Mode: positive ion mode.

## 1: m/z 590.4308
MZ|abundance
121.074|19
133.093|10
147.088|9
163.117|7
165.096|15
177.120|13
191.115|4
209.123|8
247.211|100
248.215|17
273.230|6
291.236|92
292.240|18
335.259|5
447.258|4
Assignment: Ion formula probably C31H60NO9+. Retention 459 s.

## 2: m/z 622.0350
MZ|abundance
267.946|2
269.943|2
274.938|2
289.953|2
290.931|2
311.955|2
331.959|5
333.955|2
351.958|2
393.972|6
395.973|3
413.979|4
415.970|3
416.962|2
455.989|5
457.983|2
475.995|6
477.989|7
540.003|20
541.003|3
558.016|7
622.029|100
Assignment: Likely inorganic or metal-containing ion. A better scan would help confirm this. Estimated probability 0.78. Retention 468 s.

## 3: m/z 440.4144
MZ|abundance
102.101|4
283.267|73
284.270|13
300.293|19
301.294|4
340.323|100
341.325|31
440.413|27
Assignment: Likely formula C27H53NO3 ([M+H]+, ion C27H54NO3+). A better scan would help confirm this. Estimated probability 0.72. Retention 483 s.
Possible structures for C27H53NO3 [M+H]+ (probability): CCCCCCCCCCCCCCCC(=O)OCCN1C(C)(C)CC(O)CC1(C)C (in silico): 16%; not listed: 84%
Annotated peaks: 283.267 = C18H35O2+; 300.293 = C18H38NO2+; 340.323 = C21H42NO2+; 440.413 = C27H54NO3+ precursor

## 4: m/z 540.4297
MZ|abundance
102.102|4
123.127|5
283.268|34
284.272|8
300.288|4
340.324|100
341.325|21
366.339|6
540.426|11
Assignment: Likely formula C31H57NO6 ([M+H]+, ion C31H58NO6+). Estimated probability 0.80. Retention 489 s.
Possible structures for C31H57NO6 [M+H]+ (probability): CCCCCCCCCCCCCCCC(=O)OCCN1C(C)(C)CC(OC(=O)CCC(=O)O)CC1(C)C (in silico): 23%; not listed: 77%
Annotated peaks: 283.268 = C18H35O2+; 340.324 = C21H42NO2+; 366.339 = C23H44NO2+; 540.426 = C31H58NO6+ precursor

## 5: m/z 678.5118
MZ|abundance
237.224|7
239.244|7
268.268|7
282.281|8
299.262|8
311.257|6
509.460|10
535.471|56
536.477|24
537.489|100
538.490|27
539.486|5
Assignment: Likely formula C36H72NO8P ([M+H]+, ion C36H73NO8P+). Likely class: Glycerophospholipids. A better scan would help confirm this. Estimated probability 0.81. Retention 502 s.
Annotated peaks: 237.224 = C16H29O+; 268.268 = C17H34NO+; 282.281 = C18H36NO+; 299.262 = C18H35O3+; 311.257 = C19H35O3+; 509.460 = C32H61O4+; 536.477 = C30H67NO4P+; 537.489 = C34H65O4+

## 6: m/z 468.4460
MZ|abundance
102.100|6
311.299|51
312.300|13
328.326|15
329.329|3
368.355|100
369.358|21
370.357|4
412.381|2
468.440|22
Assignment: Ion formula probably C29H58NO3+. A better scan would help confirm this. Estimated probability 0.64. Retention 530 s.
Possible structures for C29H57NO3 [M+H]+ (probability): CCCCCCCCCCCCCCCCCC(=O)OCCN1C(C)(C)CC(O)CC1(C)C: 40%; not listed: 60%
Annotated peaks: 311.299 = C20H39O2+; 328.326 = C20H42NO2+; 368.355 = C23H46NO2+; 468.440 = C29H58NO3+ precursor

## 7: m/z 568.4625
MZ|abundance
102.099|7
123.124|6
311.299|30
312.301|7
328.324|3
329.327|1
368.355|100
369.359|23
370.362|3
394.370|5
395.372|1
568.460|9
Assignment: Likely formula C33H61NO6 ([M+H]+, ion C33H62NO6+). Estimated probability 0.87. Retention 531 s.
Possible structures for C33H61NO6 [M+H]+ (probability): CCCCCCCCCCCCCCCCCC(=O)OCCN1C(C)(C)CC(OC(=O)CCC(=O)O)CC1(C)C (in silico): 22%; not listed: 78%
Annotated peaks: 311.299 = C20H39O2+; 368.355 = C23H46NO2+; 394.370 = C25H48NO2+; 568.460 = C33H62NO6+ precursor

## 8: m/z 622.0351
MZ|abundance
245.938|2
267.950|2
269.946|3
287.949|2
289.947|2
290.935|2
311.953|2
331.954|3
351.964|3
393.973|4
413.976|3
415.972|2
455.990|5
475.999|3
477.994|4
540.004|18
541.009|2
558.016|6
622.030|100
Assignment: Likely inorganic or metal-containing ion. A better scan would help confirm this. Estimated probability 0.75. Retention 542 s.

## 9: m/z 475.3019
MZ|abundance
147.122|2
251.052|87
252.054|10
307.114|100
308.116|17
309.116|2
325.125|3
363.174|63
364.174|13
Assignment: Likely formula C28H43O4P ([M+H]+, ion C28H44O4P+). Likely class: Organic phosphoric acids and derivatives. Estimated probability 0.90. Retention 543 s.
Possible structures for C28H43O4P [M+H]+ (probability): bis(2,4-ditert-butylphenyl) hydrogen phosphate, CC(C)(C)c1ccc(OP(=O)(O)Oc2ccc(C(C)(C)C)cc2C(C)(C)C)c(C(C)(C)C)c1: 30%; bis(2,6-ditert-butylphenyl) hydrogen phosphate, CC(C)(C)c1cccc(C(C)(C)C)c1OP(=O)(O)Oc1c(C(C)(C)C)cccc1C(C)(C)C: 7%; CC(C)(C)CC(C)(C)c1ccc(OP(=O)(O)Oc2ccc(C(C)(C)CC(C)(C)C)cc2)cc1: 4%; bis(3,5-ditert-butylphenyl) hydrogen phosphate, CC(C)(C)c1cc(OP(=O)(O)Oc2cc(C(C)(C)C)cc(C(C)(C)C)c2)cc(C(C)(C)C)c1: 3%; not listed: 56%
Annotated peaks: 307.114 = C16H20O4P+; 363.174 = C20H28O4P+

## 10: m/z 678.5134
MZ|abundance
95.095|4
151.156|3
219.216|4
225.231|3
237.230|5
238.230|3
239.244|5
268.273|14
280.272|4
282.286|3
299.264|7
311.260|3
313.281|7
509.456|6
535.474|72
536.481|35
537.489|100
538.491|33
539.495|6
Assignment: Likely formula C36H72NO8P ([M+H]+, ion C36H73NO8P+). Likely class: Glycerophospholipids. A better scan would help confirm this. Estimated probability 0.86. Retention 550 s.
Annotated peaks: 535.474 = C34H63O4+; 536.481 = C30H67NO4P+; 537.489 = C34H65O4+

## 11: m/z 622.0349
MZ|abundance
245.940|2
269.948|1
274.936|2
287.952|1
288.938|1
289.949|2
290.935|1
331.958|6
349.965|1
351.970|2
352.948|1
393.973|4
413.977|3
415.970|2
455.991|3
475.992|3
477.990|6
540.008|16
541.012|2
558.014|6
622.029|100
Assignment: Likely inorganic or metal-containing ion. A better scan would help confirm this. Estimated probability 0.65. Retention 571 s.

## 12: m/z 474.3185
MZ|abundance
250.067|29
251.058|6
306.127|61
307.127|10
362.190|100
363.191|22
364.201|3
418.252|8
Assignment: Ion formula probably C28H45NO3P+. A better scan would help confirm this. Estimated probability 0.62. Retention 577 s.
Possible structures for C28H44NO3P [M+H]+ (probability): CC(C)(C)c1ccc(OP(N)(=O)Oc2ccc(C(C)(C)C)cc2C(C)(C)C)c(C(C)(C)C)c1 (in silico): 10%; not listed: 90%
Annotated peaks: 306.127 = C16H21NO3P+; 362.190 = C20H29NO3P+; 418.252 = C24H37NO3P+

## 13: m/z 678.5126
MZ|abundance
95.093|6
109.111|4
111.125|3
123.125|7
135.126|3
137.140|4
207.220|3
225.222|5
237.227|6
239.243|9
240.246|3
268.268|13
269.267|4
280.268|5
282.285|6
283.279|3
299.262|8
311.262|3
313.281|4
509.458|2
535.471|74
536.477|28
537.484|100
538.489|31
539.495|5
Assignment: The ion is C36H73NO8P+. Likely class: Glycerophospholipids. A better scan would help confirm this. Estimated probability 0.90. Retention 596 s.
Annotated peaks: 225.222 = C15H29O+; 280.268 = C18H34NO+; 299.262 = C18H35O3+

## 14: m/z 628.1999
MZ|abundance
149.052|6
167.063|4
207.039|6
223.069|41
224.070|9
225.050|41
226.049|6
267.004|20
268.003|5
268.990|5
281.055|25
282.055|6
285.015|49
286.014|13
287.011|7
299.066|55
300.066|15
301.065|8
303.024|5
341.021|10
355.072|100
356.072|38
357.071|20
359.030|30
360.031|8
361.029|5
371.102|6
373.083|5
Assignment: Likely siloxane background ion. A better scan would help confirm this. Estimated probability 0.93. Retention 608 s.

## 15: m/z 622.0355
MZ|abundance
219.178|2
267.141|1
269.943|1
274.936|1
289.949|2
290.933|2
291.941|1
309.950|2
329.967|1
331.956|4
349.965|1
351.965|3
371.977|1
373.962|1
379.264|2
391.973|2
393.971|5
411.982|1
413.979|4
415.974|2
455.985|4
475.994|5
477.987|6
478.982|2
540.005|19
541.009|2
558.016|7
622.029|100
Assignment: Likely inorganic or metal-containing ion. A better scan would help confirm this. Estimated probability 0.70. Retention 612 s.

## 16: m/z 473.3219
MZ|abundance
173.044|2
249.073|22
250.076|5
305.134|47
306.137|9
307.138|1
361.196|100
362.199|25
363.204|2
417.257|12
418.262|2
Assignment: Likely formula C29H45O3P ([M+H]+, ion C29H46O3P+). Likely class: Benzene and substituted derivatives. A better scan would help confirm this. Estimated probability 0.83. Retention 626 s.
Possible structures for C29H45O3P [M+H]+ (probability): CC(C)(C)c1ccc(OP(C)(=O)Oc2ccc(C(C)(C)C)cc2C(C)(C)C)c(C(C)(C)C)c1: 20%; bis(2,4-ditert-butylphenyl) methyl phosphite, COP(Oc1ccc(C(C)(C)C)cc1C(C)(C)C)Oc1ccc(C(C)(C)C)cc1C(C)(C)C: 11%; Cc1cc(C(C)(C)C)c(OP(O)Oc2ccc(C(C)(C)C)cc2C(C)(C)C)c(C(C)(C)C)c1: 9%; not listed: 60%
Annotated peaks: 305.134 = C17H22O3P+; 361.196 = C21H30O3P+; 417.257 = C25H38O3P+

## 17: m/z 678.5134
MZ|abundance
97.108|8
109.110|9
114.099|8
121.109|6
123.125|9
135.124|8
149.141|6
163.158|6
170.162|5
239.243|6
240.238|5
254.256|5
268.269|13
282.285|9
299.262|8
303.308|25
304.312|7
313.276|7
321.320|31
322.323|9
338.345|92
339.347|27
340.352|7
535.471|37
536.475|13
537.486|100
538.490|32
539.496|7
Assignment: Ion formula probably C36H73NO8P+. Estimated probability 0.58. Retention 633 s.
Annotated peaks: 303.308 = C22H39+; 313.276 = C19H37O3+; 321.320 = C22H41O+; 338.345 = C22H44NO+

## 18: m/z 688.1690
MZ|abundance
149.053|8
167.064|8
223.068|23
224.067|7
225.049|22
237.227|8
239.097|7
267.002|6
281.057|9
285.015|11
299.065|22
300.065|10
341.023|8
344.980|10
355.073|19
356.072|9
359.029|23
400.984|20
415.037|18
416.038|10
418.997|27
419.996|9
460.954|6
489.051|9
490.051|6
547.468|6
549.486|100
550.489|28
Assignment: Likely siloxane background ion. A better scan would help confirm this. Estimated probability 0.93. Retention 642 s.

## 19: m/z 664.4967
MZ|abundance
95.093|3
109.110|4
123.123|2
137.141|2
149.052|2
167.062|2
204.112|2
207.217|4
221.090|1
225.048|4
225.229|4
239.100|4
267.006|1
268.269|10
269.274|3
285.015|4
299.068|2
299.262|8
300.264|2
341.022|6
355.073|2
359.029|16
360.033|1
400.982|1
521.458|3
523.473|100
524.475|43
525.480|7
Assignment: Ion formula probably C35H71NO8P+. A better scan would help confirm this. Estimated probability 0.75. Retention 643 s.
Annotated peaks: 299.262 = C18H35O3+; 523.473 = C33H63O4+

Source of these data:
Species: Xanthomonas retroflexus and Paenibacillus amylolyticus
Acquired on: microTOF LC
Time: 24 h
Extract: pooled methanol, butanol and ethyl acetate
Treatment: co-culture interaction zone
Medium: 50% tryptic soy agar
Dataset: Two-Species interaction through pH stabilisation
